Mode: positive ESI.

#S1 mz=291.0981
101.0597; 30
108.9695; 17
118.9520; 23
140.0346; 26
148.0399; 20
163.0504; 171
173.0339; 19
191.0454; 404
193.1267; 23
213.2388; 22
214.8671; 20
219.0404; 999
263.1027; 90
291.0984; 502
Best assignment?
Tentative composition C14H15N2O5+. Confidence 0.55. Elutes at 9.2 min.
Peak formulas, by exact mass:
  m/z 163.0504 C8H7N2O2+ (loss of C6H8O3)
  m/z 191.0454 C9H7N2O3+ (loss of C5H8O2)
  m/z 219.0404 C10H7N2O4+ (loss of C4H8O)
  m/z 263.1027 C13H15N2O4+ (loss of CO)
  m/z 291.0984 precursor

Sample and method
Sample origin: Fusarium culmorum
Instrument: Q-Exactive
Study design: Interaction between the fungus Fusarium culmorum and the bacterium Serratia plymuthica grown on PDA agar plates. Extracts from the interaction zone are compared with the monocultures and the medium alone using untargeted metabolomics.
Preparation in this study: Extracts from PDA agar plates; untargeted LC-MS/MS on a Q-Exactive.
Medium: PDA agar
Treatment: monoculture
Study: Fusarium - Serratia Interaction
